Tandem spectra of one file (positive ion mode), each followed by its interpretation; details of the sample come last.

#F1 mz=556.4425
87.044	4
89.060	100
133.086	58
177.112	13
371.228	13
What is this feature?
[M+NH4]+ of C28H58O9; probably Octaethylene glycol monododecyl ether, CCCCCCCCCCCCOCCOCCOCCOCCOCCOCCOCCOCCO or a near isomer. tR 5.8 min.
Candidates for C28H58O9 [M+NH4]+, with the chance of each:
0.74 Octaethylene glycol monododecyl ether, CCCCCCCCCCCCOCCOCCOCCOCCOCCOCCOCCOCCO
0.26 something else
Assigned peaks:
m/z 371.228 C16H35O9+ loss of C12H27N
m/z 177.112 C8H17O4+
m/z 133.086 C6H13O3+
m/z 89.060 C4H9O2+
m/z 87.044 C4H7O2+

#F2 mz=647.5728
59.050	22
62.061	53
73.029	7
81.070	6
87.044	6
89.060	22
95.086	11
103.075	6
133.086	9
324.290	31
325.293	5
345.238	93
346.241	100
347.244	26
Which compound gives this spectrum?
Ion formula probably C40H75N2O4+. tR 5.8 min.

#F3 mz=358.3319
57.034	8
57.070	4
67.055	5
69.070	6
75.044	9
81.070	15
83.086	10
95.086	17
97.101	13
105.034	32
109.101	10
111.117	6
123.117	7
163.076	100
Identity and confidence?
Ion formula probably C21H44NO3+. tR 5.8 min.

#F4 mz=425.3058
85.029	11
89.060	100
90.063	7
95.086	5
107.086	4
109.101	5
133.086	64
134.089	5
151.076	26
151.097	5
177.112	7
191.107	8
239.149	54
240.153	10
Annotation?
Ion formula probably C28H41O3+. tR 5.8 min.
Assigned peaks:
m/z 191.107 C12H15O2+
m/z 151.076 C9H11O2+
m/z 109.101 C8H13+
m/z 107.086 C8H11+
m/z 95.086 C7H11+
m/z 85.029 C4H5O2+

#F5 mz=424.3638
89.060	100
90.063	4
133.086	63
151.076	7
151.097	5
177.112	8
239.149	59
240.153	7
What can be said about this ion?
[M+NH4]+ of C22H46O6; probably Laureth-5, CCCCCCCCCCCCOCCOCCOCCOCCOCCO or a near isomer. tR 5.8 min.
Candidates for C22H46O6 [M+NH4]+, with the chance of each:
0.49 Laureth-5, CCCCCCCCCCCCOCCOCCOCCOCCOCCO
0.17 CCCCCCCCCCC(C)OCCOCCOCCOCCOCCO
0.09 CCCCCCCCCC(CC)OCCOCCOCCOCCOCCO
0.04 CCCCCCCC(CCCC)OCCOCCOCCOCCOCCO
0.21 something else
Assigned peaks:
m/z 239.149 C10H23O6+ loss of C12H27N
m/z 151.097 C6H15O4+
m/z 151.076 C9H11O2+

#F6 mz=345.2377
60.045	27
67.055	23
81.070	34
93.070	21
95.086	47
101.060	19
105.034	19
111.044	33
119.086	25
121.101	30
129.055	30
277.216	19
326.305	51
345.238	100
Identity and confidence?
Fragments with one fitting formula: 129.055 C6H9O3+, 119.086 C9H11+, 111.044 C6H7O2+, 101.060 C5H9O2+, 95.086 C7H11+, 93.070 C7H9+, 81.070 C6H9+, 67.055 C5H7+, 60.045 C2H6NO+. No formula scored well. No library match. tR 5.8 min.

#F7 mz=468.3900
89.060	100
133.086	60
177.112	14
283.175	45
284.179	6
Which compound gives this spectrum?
Likely formula C24H50O7 ([M+NH4]+, ion C24H54NO7+). tR 5.8 min.
Candidates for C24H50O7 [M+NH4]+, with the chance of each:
0.15 Hexaethylene glycol monododecyl ether, CCCCCCCCCCCCOCCOCCOCCOCCOCCOCCO
0.05 CCCCCCCCCCC(C)OCCOCCOCCOCCOCCOCCO (in silico)
0.04 CCCCCCCC(CCCC)OCCOCCOCCOCCOCCOCCO
0.76 something else
Assigned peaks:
m/z 283.175 C12H27O7+ loss of C12H27N

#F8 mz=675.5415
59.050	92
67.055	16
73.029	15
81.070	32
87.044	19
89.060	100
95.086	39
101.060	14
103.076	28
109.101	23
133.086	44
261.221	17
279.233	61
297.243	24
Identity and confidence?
Ranked ion formulas (unconfirmed): C38H75O9+, score 0.87. Top candidate: [M+H]+ of C38H74O9. Under C38H75O9+: fragment formulas: 297.243 C18H33O3+, 279.233 C18H31O2+, 261.221 C18H29O+, 109.101 C8H13+, 103.076 C5H11O2+, 101.060 C5H9O2+, 95.086 C7H11+, 87.044 C4H7O2+, 81.070 C6H9+, 73.029 C3H5O2+, 67.055 C5H7+, 59.050 C3H7O+. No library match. tR 5.8 min.

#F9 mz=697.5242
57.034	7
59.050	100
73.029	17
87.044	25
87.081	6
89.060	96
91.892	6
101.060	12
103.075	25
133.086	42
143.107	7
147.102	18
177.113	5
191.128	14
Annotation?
Fragments with one fitting formula: 147.102 C7H15O3+, 143.107 C8H15O2+, 133.086 C6H13O3+, 103.075 C5H11O2+, 101.060 C5H9O2+, 89.060 C4H9O2+, 87.081 C5H11O+, 87.044 C4H7O2+, 73.029 C3H5O2+, 59.050 C3H7O+, 57.034 C3H5O+. Commonly read as 133.086 (polyethylene glycol unit), 89.060 (polyethylene glycol unit), though other structures fit. Ranked ion formulas (unconfirmed): C40H73O9+, score 0.32. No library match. tR 5.8 min.

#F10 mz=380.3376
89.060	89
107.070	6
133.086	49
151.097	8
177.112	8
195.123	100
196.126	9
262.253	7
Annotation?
[M+NH4]+ of C20H42O5; a weak lead is 3,6,9,12-Tetraoxatetracosan-1-ol, CCCCCCCCCCCCOCCOCCOCCOCCO or something close to it. Likely class: Organooxygen compounds. tR 5.8 min.
Candidates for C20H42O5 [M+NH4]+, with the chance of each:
0.69 3,6,9,12-Tetraoxatetracosan-1-ol, CCCCCCCCCCCCOCCOCCOCCOCCO
0.09 2-[2-[2-(2-dodecan-2-yloxyethoxy)ethoxy]ethoxy]ethanol, CCCCCCCCCCC(C)OCCOCCOCCOCCO
0.06 2-[2-[2-(2-dodecan-3-yloxyethoxy)ethoxy]ethoxy]ethanol, CCCCCCCCCC(CC)OCCOCCOCCOCCO
0.16 something else
Assigned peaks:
m/z 262.253 C18H32N+ loss of C2H14O5
m/z 195.123 C8H19O5+ loss of C12H27N
m/z 151.097 C6H15O4+
m/z 107.070 C4H11O3+

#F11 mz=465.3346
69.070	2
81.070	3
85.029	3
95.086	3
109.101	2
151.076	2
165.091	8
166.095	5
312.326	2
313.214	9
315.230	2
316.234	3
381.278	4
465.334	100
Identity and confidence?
Ion formula probably C29H46NaO3+. tR 5.9 min.
Candidates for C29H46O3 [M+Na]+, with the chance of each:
0.25 Testosterone decanoate, CCCCCCCCCC(=O)OC1CCC2C3CCC4=CC(=O)CCC4(C)C3CCC12C
0.75 something else
Assigned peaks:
m/z 465.334 C29H46NaO3+ precursor
m/z 381.278 C24H38NaO2+ loss of C5H8O
m/z 315.230 C19H32NaO2+ loss of C10H14O
m/z 313.214 C19H30NaO2+ loss of C10H16O
m/z 165.091 C10H13O2+
m/z 151.076 C9H11O2+
m/z 109.101 C8H13+
m/z 95.086 C7H11+
m/z 85.029 C4H5O2+
m/z 81.070 C6H9+
m/z 69.070 C5H9+

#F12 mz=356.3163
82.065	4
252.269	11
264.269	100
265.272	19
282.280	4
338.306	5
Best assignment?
Tentatively the lipid Cer 21:1;O2 (C21H41NO3, [M+H]+). tR 5.9 min.
Assigned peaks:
m/z 338.306 C21H40NO2+ loss of H2O
m/z 282.280 C18H36NO+ loss of C3H6O2
m/z 264.269 C18H34N+ loss of C3H8O3
m/z 252.269 C17H34N+ loss of C4H8O3
m/z 82.065 C5H8N+

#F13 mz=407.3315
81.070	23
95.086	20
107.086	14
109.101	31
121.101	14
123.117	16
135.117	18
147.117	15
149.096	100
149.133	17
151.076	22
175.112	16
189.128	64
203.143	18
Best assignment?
Ion formula probably C29H43O+. Another ion of the same compound would help confirm this. tR 5.9 min.
Assigned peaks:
m/z 203.143 C14H19O+
m/z 189.128 C13H17O+
m/z 175.112 C12H15O+
m/z 149.133 C11H17+
m/z 149.096 C10H13O+
m/z 147.117 C11H15+
m/z 135.117 C10H15+
m/z 123.117 C9H15+
m/z 109.101 C8H13+
m/z 107.086 C8H11+
m/z 95.086 C7H11+
m/z 81.070 C6H9+

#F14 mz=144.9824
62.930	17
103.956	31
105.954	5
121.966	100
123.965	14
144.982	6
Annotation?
Likely inorganic or metal-containing ion. tR 5.9 min.

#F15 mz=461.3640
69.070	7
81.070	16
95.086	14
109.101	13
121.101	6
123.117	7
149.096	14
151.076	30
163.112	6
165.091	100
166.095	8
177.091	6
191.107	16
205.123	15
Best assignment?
Composition C29H49O4+; not identified further. A better scan would help confirm this. tR 5.9 min.
Assigned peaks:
m/z 205.123 C13H17O2+
m/z 191.107 C12H15O2+
m/z 177.091 C11H13O2+
m/z 165.091 C10H13O2+
m/z 163.112 C11H15O+
m/z 151.076 C9H11O2+
m/z 149.096 C10H13O+
m/z 123.117 C9H15+
m/z 109.101 C8H13+
m/z 95.086 C7H11+
m/z 81.070 C6H9+
m/z 69.070 C5H9+

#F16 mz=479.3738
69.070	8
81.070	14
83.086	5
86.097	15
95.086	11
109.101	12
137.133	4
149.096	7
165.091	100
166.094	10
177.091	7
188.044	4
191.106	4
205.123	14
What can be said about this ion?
Fragments with one fitting formula: 165.091 C10H13O2+, 149.096 C10H13O+, 109.101 C8H13+, 95.086 C7H11+, 86.097 C5H12N+, 81.070 C6H9+, 69.070 C5H9+. No formula scored well. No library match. tR 5.9 min.

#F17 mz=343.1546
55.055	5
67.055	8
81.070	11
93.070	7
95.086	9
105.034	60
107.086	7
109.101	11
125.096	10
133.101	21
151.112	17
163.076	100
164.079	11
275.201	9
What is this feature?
[M+H]+ of C20H22O5; best candidate, uncertain: Di(propylene glycol) dibenzoate, CC(COCC(C)OC(=O)c1ccccc1)OC(=O)c1ccccc1. A better scan would help confirm this. tR 5.9 min.
Candidates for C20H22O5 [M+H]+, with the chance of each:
0.52 Di(propylene glycol) dibenzoate, CC(COCC(C)OC(=O)c1ccccc1)OC(=O)c1ccccc1
0.14 1-(1-benzoyloxypropoxy)propyl benzoate, CCC(OC(=O)c1ccccc1)OC(CC)OC(=O)c1ccccc1
0.09 2-(2-benzoyloxypropoxy)propyl benzoate, CC(COC(=O)c1ccccc1)OCC(C)OC(=O)c1ccccc1
0.05 3-(3-benzoyloxypropoxy)propyl benzoate, O=C(OCCCOCCCOC(=O)c1ccccc1)c1ccccc1
0.04 2-(1-benzoyloxypropan-2-yloxy)propyl benzoate, CC(COC(=O)c1ccccc1)OC(C)COC(=O)c1ccccc1
0.16 something else
Assigned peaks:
m/z 163.076 C10H11O2+ loss of C10H12O3
m/z 151.112 C10H15O+ loss of C10H8O4
m/z 133.101 C10H13+
m/z 125.096 C8H13O+
m/z 109.101 C8H13+
m/z 107.086 C8H11+
m/z 105.034 C7H5O+
m/z 95.086 C7H11+
m/z 93.070 C7H9+
m/z 81.070 C6H9+
m/z 67.055 C5H7+
m/z 55.055 C4H7+

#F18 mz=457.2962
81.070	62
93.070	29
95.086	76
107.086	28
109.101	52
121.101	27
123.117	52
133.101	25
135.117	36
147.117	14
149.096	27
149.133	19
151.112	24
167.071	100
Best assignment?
Ion formula probably C28H41O5+. tR 5.9 min.
Assigned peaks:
m/z 167.071 C9H11O3+
m/z 151.112 C10H15O+
m/z 149.133 C11H17+
m/z 149.096 C10H13O+
m/z 147.117 C11H15+
m/z 135.117 C10H15+
m/z 133.101 C10H13+
m/z 123.117 C9H15+
m/z 109.101 C8H13+
m/z 107.086 C8H11+
m/z 95.086 C7H11+
m/z 93.070 C7H9+
m/z 81.070 C6H9+

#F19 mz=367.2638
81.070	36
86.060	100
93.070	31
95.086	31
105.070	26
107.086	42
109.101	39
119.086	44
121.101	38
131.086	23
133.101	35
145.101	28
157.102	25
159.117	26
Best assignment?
Composition C25H35O2+; not identified further. tR 5.9 min.
Candidates, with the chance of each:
0.19 CC(C=O)=CC=CC=C(C)C=CC=C(C)C=CC1C(C)=CC(O)CC1(C)C as [M+H]+
0.08 CC(C=O)=CC=CC=C(C)C=CC=C(C)C=CC1(O)C(C)(C)CCCC1(C)O as [M+H-H2O]+
0.73 something else
Assigned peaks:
m/z 159.117 C12H15+
m/z 157.102 C12H13+
m/z 145.101 C11H13+
m/z 133.101 C10H13+
m/z 131.086 C10H11+
m/z 119.086 C9H11+
m/z 109.101 C8H13+
m/z 107.086 C8H11+
m/z 105.070 C8H9+
m/z 95.086 C7H11+
m/z 93.070 C7H9+
m/z 81.070 C6H9+

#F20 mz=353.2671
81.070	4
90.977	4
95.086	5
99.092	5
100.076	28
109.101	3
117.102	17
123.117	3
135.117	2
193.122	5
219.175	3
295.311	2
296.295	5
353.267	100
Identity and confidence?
Fragments with one fitting formula: 135.117 C10H15+, 123.117 C9H15+, 117.102 C5H13N2O+, 109.101 C8H13+, 100.076 C5H10NO+, 99.092 C5H11N2+, 95.086 C7H11+, 81.070 C6H9+. No formula scored well. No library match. tR 5.9 min.

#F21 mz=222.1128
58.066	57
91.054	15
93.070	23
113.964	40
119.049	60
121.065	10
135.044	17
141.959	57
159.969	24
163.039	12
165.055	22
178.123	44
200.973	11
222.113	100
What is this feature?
Ion formula probably C12H16NO3+. tR 5.9 min.
Assigned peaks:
m/z 222.113 C12H16NO3+ precursor
m/z 178.123 C11H16NO+ loss of CO2
m/z 165.055 C9H9O3+ loss of C3H7N
m/z 163.039 C9H7O3+ loss of C3H9N
m/z 135.044 C8H7O2+ loss of C4H9NO
m/z 121.065 C8H9O+ loss of C4H7NO2
m/z 119.049 C8H7O+ loss of C4H9NO2
m/z 93.070 C7H9+ loss of C5H7NO3
m/z 91.054 C7H7+ loss of C5H9NO3
m/z 58.066 C3H8N+ loss of C9H8O3

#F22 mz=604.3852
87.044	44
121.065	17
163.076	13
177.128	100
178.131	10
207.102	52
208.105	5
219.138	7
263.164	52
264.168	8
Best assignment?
[M+NH4]+ of C34H50O8, probably Cc1cc(CCC(=O)OCCOCCOCCOC(=O)CCc2cc(C)c(O)c(C(C)(C)C)c2)cc(C(C)(C)C)c1O. tR 5.9 min.
Candidates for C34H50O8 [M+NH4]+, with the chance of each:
0.85 Cc1cc(CCC(=O)OCCOCCOCCOC(=O)CCc2cc(C)c(O)c(C(C)(C)C)c2)cc(C(C)(C)C)c1O
0.15 something else
Assigned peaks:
m/z 263.164 C16H23O3+ (piece *CCOC(=O)CCc1cc(C)c(O)c(C(C)(C)C)c1)
m/z 219.138 C14H19O2+ (piece *C(=O)CCc1cc(C)c(O)c(C(C)(C)C)c1)
m/z 207.102 C12H15O3+
m/z 177.128 C12H17O+ (piece *Cc1cc(C)c(O)c(C(C)(C)C)c1)
m/z 163.076 C10H11O2+
m/z 121.065 C8H9O+
m/z 87.044 C4H7O2+

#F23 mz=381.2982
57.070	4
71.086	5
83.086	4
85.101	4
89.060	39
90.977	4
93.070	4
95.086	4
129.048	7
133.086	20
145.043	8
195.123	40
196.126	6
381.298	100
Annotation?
Likely formula C21H42O4 ([M+Na]+, ion C21H42NaO4+). tR 6.0 min.
Assigned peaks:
m/z 381.298 C21H42NaO4+ precursor
m/z 95.086 C7H11+
m/z 93.070 C7H9+
m/z 85.101 C6H13+
m/z 83.086 C6H11+
m/z 71.086 C5H11+
m/z 57.070 C4H9+

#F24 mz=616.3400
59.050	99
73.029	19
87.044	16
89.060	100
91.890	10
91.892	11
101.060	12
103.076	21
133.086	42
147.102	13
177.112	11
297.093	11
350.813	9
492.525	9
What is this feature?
Fragments with one fitting formula: 147.102 C7H15O3+, 133.086 C6H13O3+, 103.076 C5H11O2+, 101.060 C5H9O2+, 89.060 C4H9O2+, 87.044 C4H7O2+, 73.029 C3H5O2+, 59.050 C3H7O+. Commonly read as 133.086 (polyethylene glycol unit), 89.060 (polyethylene glycol unit), though other structures fit. No formula scored well. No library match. tR 6.0 min.

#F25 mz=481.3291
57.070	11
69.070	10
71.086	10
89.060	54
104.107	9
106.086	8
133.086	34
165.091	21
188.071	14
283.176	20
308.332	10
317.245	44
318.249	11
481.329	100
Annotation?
Ion formula probably C29H46NaO4+. tR 6.0 min.
Assigned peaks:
m/z 481.329 C29H46NaO4+ precursor
m/z 317.245 C19H34NaO2+ loss of C10H12O2
m/z 165.091 C10H13O2+
m/z 71.086 C5H11+
m/z 69.070 C5H9+
m/z 57.070 C4H9+

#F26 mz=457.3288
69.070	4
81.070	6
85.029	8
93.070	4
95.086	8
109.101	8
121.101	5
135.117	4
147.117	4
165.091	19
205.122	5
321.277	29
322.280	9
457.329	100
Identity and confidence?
Likely formula C27H46O4 ([M+Na]+, ion C27H46NaO4+). Another ion of the same compound would help confirm this. tR 6.0 min.
Assigned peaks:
m/z 457.329 C27H46NaO4+ precursor
m/z 321.277 C19H38NaO2+ loss of C8H8O2
m/z 205.122 C13H17O2+
m/z 165.091 C10H13O2+
m/z 147.117 C11H15+
m/z 135.117 C10H15+
m/z 109.101 C8H13+
m/z 95.086 C7H11+
m/z 93.070 C7H9+
m/z 85.029 C4H5O2+
m/z 81.070 C6H9+
m/z 69.070 C5H9+

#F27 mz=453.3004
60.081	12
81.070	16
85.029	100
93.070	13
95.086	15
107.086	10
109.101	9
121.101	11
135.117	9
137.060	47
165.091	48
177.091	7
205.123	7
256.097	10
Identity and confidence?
Ion formula probably C29H41O4+. tR 6.0 min.
Candidates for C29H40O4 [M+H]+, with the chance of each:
0.48 dihydrocelastrol, Cc1c(O)c(O)cc2c1CC=C1C2(C)CCC2(C)C3CC(C)(C(=O)O)CCC3(C)CCC12C
0.52 something else
Assigned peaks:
m/z 205.123 C13H17O2+
m/z 177.091 C11H13O2+
m/z 165.091 C10H13O2+
m/z 137.060 C8H9O2+
m/z 135.117 C10H15+
m/z 109.101 C8H13+
m/z 107.086 C8H11+
m/z 95.086 C7H11+
m/z 93.070 C7H9+
m/z 85.029 C4H5O2+
m/z 81.070 C6H9+

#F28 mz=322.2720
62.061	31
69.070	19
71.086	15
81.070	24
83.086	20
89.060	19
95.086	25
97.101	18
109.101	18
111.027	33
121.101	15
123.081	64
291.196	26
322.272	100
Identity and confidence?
[M+Na]+ of C18H37NO2; probably Palmitoylethanolamide, CCCCCCCCCCCCCCCC(=O)NCCO or a near isomer. Another ion of the same compound would help confirm this. tR 6.0 min.
Assigned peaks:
m/z 322.272 C18H37NNaO2+ precursor
m/z 123.081 C8H11O+ loss of C10H26NNaO
m/z 109.101 C8H13+
m/z 97.101 C7H13+
m/z 95.086 C7H11+
m/z 83.086 C6H11+
m/z 81.070 C6H9+
m/z 71.086 C5H11+
m/z 69.070 C5H9+
m/z 62.061 C2H8NO+

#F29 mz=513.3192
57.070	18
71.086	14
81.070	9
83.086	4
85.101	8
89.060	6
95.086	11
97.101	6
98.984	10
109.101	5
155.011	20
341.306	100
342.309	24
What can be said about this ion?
Likely the lipid LPG 18:0 (C24H49O9P, [M+H]+). tR 6.0 min.
Assigned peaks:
m/z 341.306 C21H41O3+ loss of C3H9O6P
m/z 155.011 C3H8O5P+
m/z 109.101 C8H13+
m/z 98.984 H4O4P+
m/z 97.101 C7H13+
m/z 95.086 C7H11+
m/z 89.060 C4H9O2+
m/z 85.101 C6H13+
m/z 83.086 C6H11+
m/z 81.070 C6H9+
m/z 71.086 C5H11+
m/z 57.070 C4H9+

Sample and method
Species: Mus musculus
Acquired on: Q Exactive
Preparation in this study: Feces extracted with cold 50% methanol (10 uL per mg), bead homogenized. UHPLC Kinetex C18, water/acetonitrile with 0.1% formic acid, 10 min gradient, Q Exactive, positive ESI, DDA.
Method: C18 positive mode DDA Q Exactive
Material: feces
Data set: Maternal Infant Mouse Antibiotics
